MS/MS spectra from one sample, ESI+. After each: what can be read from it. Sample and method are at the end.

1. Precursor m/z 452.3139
85.0292 (2), 86.0967 (7) (C5H12N+), 104.1066 (100) (C5H14NO+),
105.1114 (14), 125.0001 (4) (C2H6O4P+), 168.0757 (7),
184.0735 (16) (C5H15NO4P+), 185.0754 (4), 246.0459 (3),
285.2413 (2), 332.3104 (2), 394.2625 (4),
452.3127 (28) (precursor)
Call: Best ion formula, uncertain: C22H47NO6P+. This spectrum alone may not be enough to confirm it. Estimated probability 0.62. tR 1.0 min.

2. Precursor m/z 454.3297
57.0333 (4), 57.0702 (7) (C4H9+), 58.0649 (3),
60.0807 (24) (C3H10N+), 71.0849 (4) (C5H11+), 85.0276 (4) (C4H5O2+),
86.0963 (52) (C5H12N+), 87.0994 (4), 98.9836 (4) (H4O4P+),
104.1066 (100) (C5H14NO+), 105.1097 (6), 124.9987 (21),
166.0637 (9), 184.0729 (23) (C5H15NO4P+)
Call: Probably LPC O-14:0, C22H48NO6P, as [M+H]+. Estimated probability 0.80. tR 1.4 min.

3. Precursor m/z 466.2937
55.0541 (34) (C4H7+), 57.0336 (21) (C3H5O+), 57.0700 (14) (C4H9+),
60.0805 (49) (C3H10N+), 69.0701 (13) (C5H9+), 71.0725 (20),
71.0853 (17) (C5H11+), 81.0695 (28) (C6H9+), 86.0958 (100) (C5H12N+),
87.0992 (8), 98.9828 (16), 104.1068 (45) (C5H14NO+),
124.9993 (91) (C2H6O4P+), 166.0609 (8)
Call: Tentatively the lipid LPC 14:1 (C22H44NO7P, [M+H]+). Estimated probability 0.70. tR 2.1 min.

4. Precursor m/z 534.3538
55.0543 (5) (C4H7+), 57.0701 (3), 60.0804 (15) (C3H10N+),
71.0728 (9), 81.0692 (4) (C6H9+), 86.0963 (60) (C5H12N+),
87.1006 (6), 104.1066 (100) (C5H14NO+), 105.1104 (8),
124.9999 (12), 146.9828 (4), 178.9684 (3),
184.0719 (8), 405.1971 (3)
Call: Likely formula C25H54NO7P ([M+Na]+, ion C25H54NNaO7P+). Likely class: Glycerophospholipids. Estimated probability 0.88. tR 2.2 min.
Ranked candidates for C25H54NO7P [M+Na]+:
- 0.48 1-O-(2-methoxyhexadecyl)-glycerol-3-phosphocholine, CCCCCCCCCCCCCCC(COCC(O)COP(=O)([O-])OCC[N+](C)(C)C)OC
- 0.05 CCCCCCCCCCCCCCC(O)COCC(COP(=O)([O-])OCC[N+](C)(C)C)OC
- 0.03 CCCCCCCCCCCCCCCC(C)(O)OCC(O)COP(=O)([O-])OCC[N+](C)(C)C
- 0.44 other

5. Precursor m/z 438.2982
55.0545 (91) (C4H7+), 56.0498 (64) (C3H6N+), 57.0335 (13) (C3H5O+),
57.0698 (49) (C4H9+), 58.0656 (12) (C3H8N+), 69.0700 (47) (C5H9+),
70.0654 (17) (C4H8N+), 74.0592 (11) (C3H8NO+), 82.0639 (36),
84.0804 (100) (C5H10N+), 91.0533 (11) (C7H7+), 98.9834 (29) (H4O4P+),
99.0067 (11) (C4H3O3+), 141.0466 (12)
Call: Tentatively the lipid LPE O-16:1 (C21H44NO6P, [M+H]+). A better scan would help confirm this. Estimated probability 0.69. tR 3.1 min.

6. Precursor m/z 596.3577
104.1064 (2), 184.0729 (100) (C5H15NO4P+), 185.0762 (5),
596.3555 (37) (precursor)
Call: Probably PC 20:1;O2, C28H54NO10P, as [M+H]+. Estimated probability 0.76. tR 3.2 min.

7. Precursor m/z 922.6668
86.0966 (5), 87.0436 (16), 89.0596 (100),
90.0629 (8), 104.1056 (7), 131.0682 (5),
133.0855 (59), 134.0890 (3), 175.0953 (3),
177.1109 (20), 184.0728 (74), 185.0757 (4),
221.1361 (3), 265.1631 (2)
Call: Small ions: 89.0596 C4H9O2+, 87.0436 C4H7O2+, 86.0966 C5H12N+. Formula: undetermined. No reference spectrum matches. tR 4.8 min.

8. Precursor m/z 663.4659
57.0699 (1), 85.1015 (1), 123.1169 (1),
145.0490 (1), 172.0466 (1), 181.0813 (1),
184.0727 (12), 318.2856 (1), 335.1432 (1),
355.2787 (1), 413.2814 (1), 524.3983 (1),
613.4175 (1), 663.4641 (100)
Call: Small ions: 123.1169 C9H15+, 85.1015 C6H13+, 57.0699 C4H9+. Formula: undetermined. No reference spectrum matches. tR 5.2 min.

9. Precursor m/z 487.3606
55.0544 (51) (C4H7+), 57.0334 (100) (C3H5O+), 57.0700 (25) (C4H9+),
67.0542 (41) (C5H7+), 79.0541 (25) (C6H7+), 81.0687 (12),
83.0857 (15) (C6H11+), 91.0523 (11), 95.0839 (13),
98.9832 (85), 109.0648 (10) (C7H9O+), 109.0998 (15),
121.0997 (13), 155.0082 (11)
Call: Best ion formula, uncertain: C25H52NaO7+. Another ion of the same compound would help confirm this. Estimated probability 0.69. tR 5.4 min.

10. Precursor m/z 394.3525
55.0541 (100) (C4H7+), 57.0335 (20) (C3H5O+), 57.0692 (92) (C4H9+),
67.0527 (31), 69.0326 (20) (C4H5O+), 69.0706 (15) (C5H9+),
71.0136 (32) (C3H3O2+), 73.0278 (14) (C3H5O2+), 81.0309 (32),
85.0285 (26) (C4H5O2+), 89.0596 (54), 95.0670 (32),
108.0589 (23), 145.0981 (25)
Call: Likely formula C21H44O5 ([M+NH4]+, ion C21H48NO5+). Likely class: Organooxygen compounds. A better scan would help confirm this. Estimated probability 0.91. tR 5.5 min.
Ranked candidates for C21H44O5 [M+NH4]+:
- 0.12 2-[2-[2-(2-tridecoxyethoxy)ethoxy]ethoxy]ethanol, CCCCCCCCCCCCCOCCOCCOCCOCCO
- 0.06 2-[2-[2-(2-tridecan-7-yloxyethoxy)ethoxy]ethoxy]ethanol, CCCCCCC(CCCCCC)OCCOCCOCCOCCO
- 0.04 CCCCCCCCCCCC(C)OCCOCCOCCOCCO (in silico)
- 0.78 other

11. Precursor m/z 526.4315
57.0701 (14) (C4H9+), 71.0855 (20) (C5H11+), 85.1005 (20) (C6H13+),
89.0591 (100), 117.0904 (8) (C6H13O2+), 130.0486 (9),
133.0855 (82), 177.1111 (41), 221.1365 (12),
271.2636 (13) (C17H35O2+), 327.2001 (23) (C14H31O8+), 328.2058 (9),
509.4030 (23) (C27H57O8+), 510.4024 (8) (C26H56NO8+)
Call: Likely formula C27H56O8 ([M+NH4]+, ion C27H60NO8+). Likely class: Organooxygen compounds. Estimated probability 0.89. tR 5.6 min.
Ranked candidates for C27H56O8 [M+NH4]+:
- 0.19 CCCCCCCCCCCCCOCCOCCOCCOCCOCCOCCOCCO
- 0.10 CCCCCCCCCCCC(C)OCCOCCOCCOCCOCCOCCOCCO (in silico)
- 0.71 other

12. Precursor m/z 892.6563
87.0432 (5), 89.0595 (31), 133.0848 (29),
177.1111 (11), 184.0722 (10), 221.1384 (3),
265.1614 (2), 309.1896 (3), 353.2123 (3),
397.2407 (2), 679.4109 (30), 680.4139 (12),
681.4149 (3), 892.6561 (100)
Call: Small ions: 89.0595 C4H9O2+, 87.0432 C4H7O2+. Formula: undetermined. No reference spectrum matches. tR 5.6 min.

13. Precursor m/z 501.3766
55.0165 (29), 57.0328 (40) (C3H5O+), 57.0704 (100) (C4H9+),
65.0379 (25) (C5H5+), 67.0539 (71) (C5H7+), 69.0687 (56),
71.0839 (23), 77.0366 (24), 79.0537 (53) (C6H7+),
82.0730 (23), 83.0848 (34) (C6H11+), 87.0443 (46) (C4H7O2+),
95.0844 (29), 188.1025 (25)
Call: Best ion formula, uncertain: C26H54NaO7+. Another ion of the same compound would help confirm this. Estimated probability 0.63. tR 6.2 min.

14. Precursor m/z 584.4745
57.0695 (13) (C4H9+), 71.0848 (23) (C5H11+), 89.0597 (100) (C4H9O2+),
117.0902 (8) (C6H13O2+), 133.0852 (74) (C6H13O3+), 134.0887 (8),
177.1106 (28), 221.1362 (8), 285.2774 (10) (C18H37O2+),
329.3017 (8), 371.2271 (22) (C16H35O9+), 567.4457 (29) (C30H63O9+),
568.4468 (10), 584.4732 (12) (precursor)
Call: [M+NH4]+ of C30H62O9; a weak lead is CCCCCCCCCCCCCCOCCOCCOCCOCCOCCOCCOCCOCCO or something close to it. Likely class: Organooxygen compounds. Estimated probability 0.52. tR 6.3 min.
Ranked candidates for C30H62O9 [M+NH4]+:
- 0.37 CCCCCCCCCCCCCCOCCOCCOCCOCCOCCOCCOCCOCCO
- 0.63 other

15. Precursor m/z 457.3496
55.0544 (24) (C4H7+), 57.0694 (100) (C4H9+), 69.0686 (21),
71.0486 (35) (C4H7O+), 71.0863 (30) (C5H11+), 72.0503 (22),
85.0278 (14) (C4H5O2+), 92.0563 (19), 97.1003 (20) (C7H13+),
100.0749 (17), 107.0831 (17), 115.0733 (18),
130.0623 (18), 318.2787 (19)
Call: Likely formula C24H50O6 ([M+Na]+, ion C24H50NaO6+). Another ion of the same compound would help confirm this. Estimated probability 0.73. tR 6.3 min.

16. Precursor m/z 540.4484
55.0546 (18) (C4H7+), 57.0702 (100) (C4H9+), 67.0535 (17) (C5H7+),
69.0698 (11) (C5H9+), 71.0856 (36) (C5H11+), 72.0888 (11),
73.0639 (5) (C4H9O+), 85.1004 (18) (C6H13+), 89.0592 (73),
91.0524 (7), 93.0695 (4) (C7H9+), 95.0849 (9) (C7H11+),
105.0685 (7), 111.0432 (6) (C6H7O2+)
Call: [M+NH4]+ of C28H58O8; a weak lead is CCCCCCCCCCCCCCOCCOCCOCCOCCOCCOCCOCCO or something close to it. Likely class: Organooxygen compounds. Estimated probability 0.51. tR 6.4 min.
Ranked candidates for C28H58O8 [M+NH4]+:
- 0.37 CCCCCCCCCCCCCCOCCOCCOCCOCCOCCOCCOCCO
- 0.63 other

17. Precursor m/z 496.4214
57.0691 (19) (C4H9+), 71.0851 (21) (C5H11+), 73.0649 (8) (C4H9O+),
85.1008 (25) (C6H13+), 89.0596 (100), 133.0850 (63),
134.0887 (8), 177.1112 (16), 184.0731 (6),
283.1734 (41) (C12H27O7+), 284.1786 (10), 286.2801 (7),
479.3899 (10), 480.3970 (14)
Call: [M+NH4]+ of C26H54O7; a weak lead is 3,6,9,12,15,18-Hexaoxadotriacontan-1-ol, CCCCCCCCCCCCCCOCCOCCOCCOCCOCCOCCO or something close to it. Likely class: Organooxygen compounds. Estimated probability 0.55. tR 6.5 min.
Ranked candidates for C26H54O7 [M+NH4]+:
- 0.55 3,6,9,12,15,18-Hexaoxadotriacontan-1-ol, CCCCCCCCCCCCCCOCCOCCOCCOCCOCCOCCO
- 0.45 other

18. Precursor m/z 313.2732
55.0545 (5) (C4H7+), 57.0336 (20) (C3H5O+), 57.0700 (100) (C4H9+),
69.0697 (12) (C5H9+), 71.0854 (36) (C5H11+), 81.0691 (17) (C6H9+),
83.0850 (5) (C6H11+), 85.1011 (35) (C6H13+), 89.0593 (6),
95.0850 (26) (C7H11+), 97.0997 (6), 103.0755 (4) (C5H11O2+),
109.1000 (16), 313.2725 (29) (precursor)
Call: Probably MG 16:0, C19H38O4, as [M+H-H2O]+. Estimated probability 0.87. tR 6.7 min.

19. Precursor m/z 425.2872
55.0176 (36) (C3H3O+), 55.0543 (65) (C4H7+), 57.0691 (32) (C4H9+),
67.0540 (41) (C5H7+), 69.0695 (94) (C5H9+), 81.0684 (24),
82.0730 (39), 84.0437 (100), 85.1001 (24),
87.0438 (65) (C4H7O2+), 95.0851 (31) (C7H11+), 98.1030 (22),
115.0376 (71), 425.2875 (47) (precursor)
Call: The ion is C22H42NaO6+. Another ion of the same compound would help confirm this. Estimated probability 0.96. tR 6.8 min.

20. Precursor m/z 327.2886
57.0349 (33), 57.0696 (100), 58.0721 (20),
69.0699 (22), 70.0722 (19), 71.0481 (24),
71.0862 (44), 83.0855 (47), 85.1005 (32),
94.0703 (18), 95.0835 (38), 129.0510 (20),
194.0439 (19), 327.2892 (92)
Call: The ion is C20H39O3+. tR 7.0 min.

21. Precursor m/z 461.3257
55.0545 (60) (C4H7+), 57.0332 (27) (C3H5O+), 57.0693 (28) (C4H9+),
67.0547 (26) (C5H7+), 69.0701 (32) (C5H9+), 71.0850 (40) (C5H11+),
79.0540 (30) (C6H7+), 81.0336 (100) (C5H5O+), 81.0691 (29) (C6H9+),
83.0850 (18) (C6H11+), 85.0272 (23), 107.0845 (19) (C8H11+),
109.0641 (29) (C7H9O+), 109.1001 (24) (C8H13+)
Call: Best ion formula, uncertain: C28H45O5+. Estimated probability 0.82. tR 7.1 min.

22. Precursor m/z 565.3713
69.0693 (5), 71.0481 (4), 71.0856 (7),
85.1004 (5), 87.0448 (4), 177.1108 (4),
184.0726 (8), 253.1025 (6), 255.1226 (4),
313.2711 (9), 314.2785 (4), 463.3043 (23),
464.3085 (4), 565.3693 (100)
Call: Small ions: 87.0448 C4H7O2+, 85.1004 C6H13+, 71.0856 C5H11+, 69.0693 C5H9+. Formula: undetermined. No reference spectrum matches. tR 7.5 min.

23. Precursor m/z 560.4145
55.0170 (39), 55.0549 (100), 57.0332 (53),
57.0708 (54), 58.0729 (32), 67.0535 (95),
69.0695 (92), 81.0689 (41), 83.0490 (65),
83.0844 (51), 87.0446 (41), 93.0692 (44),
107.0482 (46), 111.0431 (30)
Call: Tentative formulas, best first: C30H58NO8+ (score 0.51, explains 77%). Under C30H58NO8+: main product ions: 111.0431 C6H7O2+, 107.0482 C7H7O+, 93.0692 C7H9+, 87.0446 C4H7O2+, 83.0490 C5H7O+, 81.0689 C6H9+, 69.0695 C5H9+, 67.0535 C5H7+, 57.0708 C4H9+, 57.0332 C3H5O+, 55.0549 C4H7+, 55.0170 C3H3O+. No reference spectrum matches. tR 7.5 min.

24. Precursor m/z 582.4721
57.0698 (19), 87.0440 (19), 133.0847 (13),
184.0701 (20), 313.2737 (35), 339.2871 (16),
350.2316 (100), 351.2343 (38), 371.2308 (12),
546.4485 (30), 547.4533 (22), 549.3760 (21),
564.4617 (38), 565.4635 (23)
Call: Best ion formula, uncertain: C34H64NO6+. Much of the strong signal is not assigned to this ion. tR 7.5 min.

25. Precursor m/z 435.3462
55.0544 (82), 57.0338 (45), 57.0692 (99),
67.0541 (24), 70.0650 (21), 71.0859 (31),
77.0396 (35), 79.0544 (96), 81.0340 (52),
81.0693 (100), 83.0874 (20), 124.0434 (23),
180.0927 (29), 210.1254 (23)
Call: Small ions: 81.0693 C6H9+, 81.0340 C5H5O+, 79.0544 C6H7+, 71.0859 C5H11+, 70.0650 C4H8N+, 67.0541 C5H7+, 57.0692 C4H9+, 57.0338 C3H5O+, 55.0544 C4H7+. Formula: undetermined. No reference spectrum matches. tR 7.8 min.

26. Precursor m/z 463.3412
55.0547 (95) (C4H7+), 57.0696 (72) (C4H9+), 69.0690 (87) (C5H9+),
71.0856 (42) (C5H11+), 79.0528 (38), 81.0703 (53) (C6H9+),
83.0853 (28) (C6H11+), 85.0272 (45), 95.0847 (100) (C7H11+),
105.0683 (25), 109.0646 (49) (C7H9O+), 119.0840 (26),
125.0577 (29), 177.0900 (24) (C11H13O2+)
Call: Best ion formula, uncertain: C28H47O5+. Estimated probability 0.90. tR 7.8 min.

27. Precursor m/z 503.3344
55.0185 (28) (C3H3O+), 55.0538 (55) (C4H7+), 57.0695 (100) (C4H9+),
67.0533 (33) (C5H7+), 71.0852 (43) (C5H11+), 77.0371 (24),
79.0541 (63) (C6H7+), 81.0704 (29) (C6H9+), 83.0484 (19) (C5H7O+),
91.0527 (54), 107.0503 (19), 119.0473 (20) (C6H8NaO+),
119.0851 (52) (C9H11+), 129.0542 (22) (C6H9O3+)
Call: Best ion formula, uncertain: C28H48NaO6+. A better scan would help confirm this. Estimated probability 0.72. tR 8.0 min.

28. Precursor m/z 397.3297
57.0701 (100) (C4H9+), 69.0684 (26), 71.0853 (73) (C5H11+),
72.0880 (26), 81.0692 (18) (C6H9+), 83.0844 (18),
85.0277 (44) (C4H5O2+), 85.1007 (98) (C6H13+), 99.0431 (26) (C5H7O2+),
99.0792 (14), 104.1052 (18), 161.1315 (17) (C12H17+),
209.0182 (14), 275.1608 (21)
Call: Best ion formula, uncertain: C24H45O4+. Estimated probability 0.62. tR 8.3 min.

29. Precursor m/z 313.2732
55.0531 (27), 57.0340 (55) (C3H5O+), 57.0701 (100) (C4H9+),
69.0693 (17) (C5H9+), 71.0856 (27) (C5H11+), 85.1020 (25) (C6H13+),
86.0684 (11), 89.0593 (10), 95.0835 (10),
96.0871 (10), 99.0812 (11) (C6H11O+), 101.0582 (10),
123.1179 (11), 313.2746 (23) (precursor)
Call: The ion is C19H37O3+. Estimated probability 1.00. tR 8.4 min.

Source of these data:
Organism: Tunicata
Mass spectrometer: 6545 Q-TOF LC/MS
Preparation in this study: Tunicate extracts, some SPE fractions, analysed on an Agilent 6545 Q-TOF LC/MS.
Method: Agilent 6545 Q-TOF LC/MS
Material: tunicate
Data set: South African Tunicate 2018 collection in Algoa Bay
